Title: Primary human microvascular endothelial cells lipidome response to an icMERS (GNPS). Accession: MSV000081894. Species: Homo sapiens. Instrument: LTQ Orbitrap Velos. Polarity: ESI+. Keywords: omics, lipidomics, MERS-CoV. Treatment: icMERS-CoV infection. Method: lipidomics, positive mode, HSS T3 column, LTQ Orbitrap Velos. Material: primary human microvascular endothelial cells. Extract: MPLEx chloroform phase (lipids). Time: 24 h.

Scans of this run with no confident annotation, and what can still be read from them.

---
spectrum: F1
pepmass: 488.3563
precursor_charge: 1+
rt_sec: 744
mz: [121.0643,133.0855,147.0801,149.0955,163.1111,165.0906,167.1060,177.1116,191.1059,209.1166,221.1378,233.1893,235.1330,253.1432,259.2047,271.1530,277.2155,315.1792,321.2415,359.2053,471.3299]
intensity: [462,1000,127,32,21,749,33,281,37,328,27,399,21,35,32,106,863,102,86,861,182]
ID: [M+NH4]+ of C26H46O7, probably CC(C)(C)CC(C)(C)c1ccc(OCCOCCOCCOCCOCCOCCO)cc1. Class: Benzene and substituted derivatives. Estimated probability 0.73.
Fragment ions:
- 471.3299 = C26H47O7+
- 359.2053 = C18H31O7+ (*c1ccc(OCCOCCOCCOCCOCCOCCO)cc1)
- 315.1792 = C16H27O6+
- 271.1530 = C14H23O5+
- 233.1893 = C16H25O+ (*CCOc1ccc(C(C)(C)CC(C)(C)C)cc1)
- 209.1166 = C12H17O3+
- 165.0906 = C10H13O2+
- 147.0801 = C10H11O+
- 121.0643 = C8H9O+
Candidates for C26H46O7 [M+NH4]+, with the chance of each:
- 0.73 CC(C)(C)CC(C)(C)c1ccc(OCCOCCOCCOCCOCCOCCO)cc1
- 0.27 something else

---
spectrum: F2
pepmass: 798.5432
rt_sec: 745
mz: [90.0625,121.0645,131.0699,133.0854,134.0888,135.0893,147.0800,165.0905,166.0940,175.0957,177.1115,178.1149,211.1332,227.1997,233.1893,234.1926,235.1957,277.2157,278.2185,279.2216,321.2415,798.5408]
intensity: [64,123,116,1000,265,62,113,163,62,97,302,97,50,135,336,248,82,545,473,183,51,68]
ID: Best ion formula, uncertain: C40H78NO14+. The selected precursor is its M+2 isotope peak. Estimated probability 0.51.

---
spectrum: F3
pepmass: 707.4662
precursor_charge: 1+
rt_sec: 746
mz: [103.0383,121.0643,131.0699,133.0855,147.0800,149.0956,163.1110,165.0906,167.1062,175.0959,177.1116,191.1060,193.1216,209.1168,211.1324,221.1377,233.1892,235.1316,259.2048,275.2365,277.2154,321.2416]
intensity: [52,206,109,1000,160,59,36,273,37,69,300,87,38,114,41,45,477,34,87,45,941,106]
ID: Small ions: 149.0956 C10H13O+, 133.0855 C6H13O3+, 131.0699 C6H11O3+, 121.0643 C8H9O+, 103.0383 C4H7O3+. Candidate ion formulas, none certain: C35H67N2O12+ (100% of fragment height). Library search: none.

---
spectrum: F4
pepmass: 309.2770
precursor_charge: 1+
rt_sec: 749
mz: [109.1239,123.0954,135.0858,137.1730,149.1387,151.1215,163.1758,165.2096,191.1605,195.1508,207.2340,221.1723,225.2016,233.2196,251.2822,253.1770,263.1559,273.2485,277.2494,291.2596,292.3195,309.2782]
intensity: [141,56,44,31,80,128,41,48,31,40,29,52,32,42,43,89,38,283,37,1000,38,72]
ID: Ion formula C20H37O2+; adduct and structure open. A better scan would help confirm this. Much of the strong signal is not assigned to this ion.

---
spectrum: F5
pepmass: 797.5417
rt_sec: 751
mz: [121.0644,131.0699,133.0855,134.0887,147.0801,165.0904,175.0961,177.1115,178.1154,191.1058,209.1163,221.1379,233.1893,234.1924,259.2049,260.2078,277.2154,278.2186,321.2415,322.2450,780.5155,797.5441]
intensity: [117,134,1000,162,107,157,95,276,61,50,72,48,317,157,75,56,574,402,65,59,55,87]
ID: Best ion formula, uncertain: C40H78NO14+. The selected precursor is its M+1 isotope peak. Estimated probability 0.50.

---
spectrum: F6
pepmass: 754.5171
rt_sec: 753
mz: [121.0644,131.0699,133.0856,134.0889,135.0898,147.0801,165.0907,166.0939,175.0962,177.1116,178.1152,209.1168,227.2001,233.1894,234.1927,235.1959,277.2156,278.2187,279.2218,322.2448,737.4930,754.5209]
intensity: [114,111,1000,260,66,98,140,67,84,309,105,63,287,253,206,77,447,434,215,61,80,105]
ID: Small ions: 165.0907 C10H13O2+, 133.0856 C6H13O3+, 131.0699 C6H11O3+, 121.0644 C8H9O+. Formula: undetermined. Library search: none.

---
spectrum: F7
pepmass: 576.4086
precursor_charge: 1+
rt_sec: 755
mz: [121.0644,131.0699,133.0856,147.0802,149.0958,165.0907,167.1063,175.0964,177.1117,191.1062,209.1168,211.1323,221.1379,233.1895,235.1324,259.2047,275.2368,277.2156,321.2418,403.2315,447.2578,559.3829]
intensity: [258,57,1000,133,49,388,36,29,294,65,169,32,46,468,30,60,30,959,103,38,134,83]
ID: [M+NH4]+ of C30H54O9; best candidate, uncertain: Anapoe-X-114, CC(C)(C)CC(C)(C)c1ccc(OCCOCCOCCOCCOCCOCCOCCOCCO)cc1. Class: Benzene and substituted derivatives. Estimated probability 0.61.
Fragment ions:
- 559.3829 = C30H55O9+
- 447.2578 = C22H39O9+
- 277.2156 = C18H29O2+
- 259.2047 = C18H27O+
- 233.1895 = C16H25O+
- 221.1379 = C10H21O5+
- 209.1168 = C12H17O3+
- 191.1062 = C12H15O2+
- 177.1117 = C8H17O4+
- 165.0907 = C10H13O2+
- 149.0958 = C10H13O+
- 147.0802 = C10H11O+
- 133.0856 = C6H13O3+
- 131.0699 = C6H11O3+
- 121.0644 = C8H9O+
Candidates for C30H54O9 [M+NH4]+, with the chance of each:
- 0.61 Anapoe-X-114, CC(C)(C)CC(C)(C)c1ccc(OCCOCCOCCOCCOCCOCCOCCOCCO)cc1
- 0.39 something else

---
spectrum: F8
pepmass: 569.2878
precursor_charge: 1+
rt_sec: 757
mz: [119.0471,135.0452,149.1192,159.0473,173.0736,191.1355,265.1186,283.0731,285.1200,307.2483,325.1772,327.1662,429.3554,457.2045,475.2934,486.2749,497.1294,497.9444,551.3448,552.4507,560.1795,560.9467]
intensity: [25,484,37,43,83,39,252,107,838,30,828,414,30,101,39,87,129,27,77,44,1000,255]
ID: Best ion formula, uncertain: C36H41O6+. A better scan would help confirm this. Much of the strong signal is not assigned to this ion.

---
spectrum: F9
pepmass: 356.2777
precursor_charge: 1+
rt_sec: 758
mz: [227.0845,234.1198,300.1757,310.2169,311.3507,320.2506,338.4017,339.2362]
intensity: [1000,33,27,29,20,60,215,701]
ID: Ion formula C20H38NO4+; adduct and structure open. A better scan would help confirm this. Much of the strong signal is not assigned to this ion.

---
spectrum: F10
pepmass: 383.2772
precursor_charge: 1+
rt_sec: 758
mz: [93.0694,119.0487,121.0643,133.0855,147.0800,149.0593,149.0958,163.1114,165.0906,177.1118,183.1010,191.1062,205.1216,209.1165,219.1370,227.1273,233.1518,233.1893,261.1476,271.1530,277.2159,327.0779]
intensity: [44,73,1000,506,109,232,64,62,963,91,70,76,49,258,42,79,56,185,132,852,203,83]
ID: [M+H]+ of C22H38O5, probably Triton X-45(n=4), CC(C)(C)CC(C)(C)c1ccc(OCCOCCOCCOCCO)cc1. Class: Benzene and substituted derivatives. Estimated probability 0.75.
Fragment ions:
- 277.2159 = C18H29O2+ (*CCOCCOc1ccc(C(C)(C)CC(C)(C)C)cc1)
- 271.1530 = C14H23O5+ (*c1ccc(OCCOCCOCCOCCO)cc1)
- 233.1893 = C16H25O+ (*CCOc1ccc(C(C)(C)CC(C)(C)C)cc1)
- 227.1273 = C12H19O4+
- 209.1165 = C12H17O3+
- 205.1216 = C13H17O2+
- 191.1062 = C12H15O2+
- 183.1010 = C10H15O3+
- 165.0906 = C10H13O2+
- 163.1114 = C11H15O+
- 149.0958 = C10H13O+
- 149.0593 = C9H9O2+
- 147.0800 = C10H11O+
- 121.0643 = C8H9O+
- 119.0487 = C8H7O+
- 93.0694 = C7H9+
Candidates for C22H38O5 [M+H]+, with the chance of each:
- 0.75 Triton X-45(n=4), CC(C)(C)CC(C)(C)c1ccc(OCCOCCOCCOCCO)cc1
- 0.25 something else

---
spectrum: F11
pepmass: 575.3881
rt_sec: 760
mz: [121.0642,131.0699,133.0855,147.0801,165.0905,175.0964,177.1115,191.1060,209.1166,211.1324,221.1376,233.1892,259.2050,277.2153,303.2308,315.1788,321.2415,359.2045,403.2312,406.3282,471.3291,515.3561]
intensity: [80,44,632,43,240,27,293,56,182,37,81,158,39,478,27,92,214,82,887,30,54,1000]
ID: Small ions: 133.0855 C6H13O3+, 121.0642 C8H9O+. Formula: undetermined. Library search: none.

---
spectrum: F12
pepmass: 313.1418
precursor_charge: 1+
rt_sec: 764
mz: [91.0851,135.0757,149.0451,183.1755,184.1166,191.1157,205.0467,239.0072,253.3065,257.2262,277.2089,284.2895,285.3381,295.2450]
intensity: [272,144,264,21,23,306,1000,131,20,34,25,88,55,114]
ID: Ion formula C19H21O4+; adduct and structure open. A better scan would help confirm this. Much of the strong signal is not assigned to this ion.

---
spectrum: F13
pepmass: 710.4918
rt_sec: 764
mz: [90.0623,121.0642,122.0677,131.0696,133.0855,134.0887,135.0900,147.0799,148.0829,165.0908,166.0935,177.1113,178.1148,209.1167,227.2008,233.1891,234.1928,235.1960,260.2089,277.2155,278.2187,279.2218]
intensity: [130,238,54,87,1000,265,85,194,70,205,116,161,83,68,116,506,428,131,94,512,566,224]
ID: Small ions: 165.0908 C10H13O2+, 133.0855 C6H13O3+, 131.0696 C6H11O3+, 121.0642 C8H9O+. Formula: undetermined. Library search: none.

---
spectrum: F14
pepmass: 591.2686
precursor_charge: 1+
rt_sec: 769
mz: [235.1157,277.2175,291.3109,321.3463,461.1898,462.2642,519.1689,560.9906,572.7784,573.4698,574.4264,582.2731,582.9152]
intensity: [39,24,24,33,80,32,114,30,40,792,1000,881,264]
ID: Best ion formula, uncertain: C36H40NaO6+. This ion alone may not settle the call. Much of the strong signal is not assigned to this ion.

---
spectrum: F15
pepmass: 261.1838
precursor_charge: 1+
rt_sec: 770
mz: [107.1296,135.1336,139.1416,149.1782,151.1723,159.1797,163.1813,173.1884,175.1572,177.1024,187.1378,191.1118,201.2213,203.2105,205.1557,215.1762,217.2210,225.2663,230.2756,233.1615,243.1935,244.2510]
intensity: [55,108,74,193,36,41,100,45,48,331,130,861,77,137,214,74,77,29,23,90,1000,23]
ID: Best ion formula, uncertain: C17H25O2+. A better scan would help confirm this. Much of the strong signal is not assigned to this ion.

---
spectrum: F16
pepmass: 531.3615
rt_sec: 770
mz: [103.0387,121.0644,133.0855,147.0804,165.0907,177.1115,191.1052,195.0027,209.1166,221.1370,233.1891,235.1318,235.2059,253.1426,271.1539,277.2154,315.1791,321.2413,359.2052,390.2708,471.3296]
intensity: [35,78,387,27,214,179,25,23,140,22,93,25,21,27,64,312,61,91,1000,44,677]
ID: Best ion formula, uncertain: C27H51N2O8+. Estimated probability 0.58.
Fragment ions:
- 471.3296 = C26H47O7+
- 359.2052 = C18H31O7+
- 321.2413 = C20H33O3+
- 315.1791 = C16H27O6+
- 277.2154 = C18H29O2+
- 271.1539 = C14H23O5+
- 233.1891 = C16H25O+
- 209.1166 = C12H17O3+
- 165.0907 = C10H13O2+
- 121.0644 = C8H9O+
Candidates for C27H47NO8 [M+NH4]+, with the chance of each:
- 0.20 CC(C)(C)CC(C)(C)c1ccc(OCCOCCOCCOCCOCCOCCOC(N)=O)cc1 (in silico)
- 0.80 something else

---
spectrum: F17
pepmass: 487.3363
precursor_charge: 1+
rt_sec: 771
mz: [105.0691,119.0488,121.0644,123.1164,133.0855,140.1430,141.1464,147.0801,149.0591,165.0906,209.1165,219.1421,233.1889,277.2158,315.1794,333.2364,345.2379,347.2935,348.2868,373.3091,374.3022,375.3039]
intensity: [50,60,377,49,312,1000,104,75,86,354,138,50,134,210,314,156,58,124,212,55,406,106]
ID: Small ions: 140.1430 C9H18N+, 133.0855 C6H13O3+, 121.0644 C8H9O+. Candidate ion formulas, none certain: C25H47N2O7+ (87% of fragment height). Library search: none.

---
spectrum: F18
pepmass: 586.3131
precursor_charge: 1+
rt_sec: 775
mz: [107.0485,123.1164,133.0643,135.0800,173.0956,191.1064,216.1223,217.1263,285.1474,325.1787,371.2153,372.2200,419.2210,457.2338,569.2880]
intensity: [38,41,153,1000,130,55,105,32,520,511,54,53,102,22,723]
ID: Ion formula C36H44NO6+; adduct and structure open. Class: Benzene and substituted derivatives. Estimated probability 0.98.
Fragment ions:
- 569.2880 = C36H41O6+
- 419.2210 = C27H31O4+
- 325.1787 = C21H25O3+
- 285.1474 = C18H21O3+
- 216.1223 = C10H18NO4+
- 191.1064 = C12H15O2+
- 173.0956 = C12H13O+
- 135.0800 = C9H11O+
- 133.0643 = C9H9O+
- 123.1164 = C9H15+

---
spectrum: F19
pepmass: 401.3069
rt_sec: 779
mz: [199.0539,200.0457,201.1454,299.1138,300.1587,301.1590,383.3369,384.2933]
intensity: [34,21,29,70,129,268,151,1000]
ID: Best ion formula, uncertain: C22H42NO5+. The selected precursor is its M+1 isotope peak.

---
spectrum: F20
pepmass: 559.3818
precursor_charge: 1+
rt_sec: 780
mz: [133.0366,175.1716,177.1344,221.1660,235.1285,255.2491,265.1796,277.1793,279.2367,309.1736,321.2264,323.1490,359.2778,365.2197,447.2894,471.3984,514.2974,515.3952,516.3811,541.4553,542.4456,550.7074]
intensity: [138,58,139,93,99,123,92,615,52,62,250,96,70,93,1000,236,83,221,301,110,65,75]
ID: Ion formula C30H55O9+; adduct and structure open. A better scan would help confirm this. Much of the strong signal is not assigned to this ion.

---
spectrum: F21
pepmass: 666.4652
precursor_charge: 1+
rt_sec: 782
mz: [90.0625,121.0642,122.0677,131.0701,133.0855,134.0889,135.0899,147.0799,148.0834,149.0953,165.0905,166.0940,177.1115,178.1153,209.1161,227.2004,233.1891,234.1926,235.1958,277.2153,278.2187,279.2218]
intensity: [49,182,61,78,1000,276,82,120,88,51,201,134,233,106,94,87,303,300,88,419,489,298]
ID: Small ions: 149.0953 C10H13O+, 133.0855 C6H13O3+, 131.0701 C6H11O3+, 121.0642 C8H9O+. Candidate ion formulas, none certain: C36H64N3O8+ (78% of fragment height). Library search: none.

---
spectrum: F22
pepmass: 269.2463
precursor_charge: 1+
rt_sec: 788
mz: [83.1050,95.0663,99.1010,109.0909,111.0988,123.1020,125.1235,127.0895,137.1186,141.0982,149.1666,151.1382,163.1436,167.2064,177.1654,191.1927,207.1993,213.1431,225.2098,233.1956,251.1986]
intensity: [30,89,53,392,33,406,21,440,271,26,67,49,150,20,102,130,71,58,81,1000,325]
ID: Ion formula C17H33O2+; adduct and structure open. A better scan would help confirm this. Much of the strong signal is not assigned to this ion.
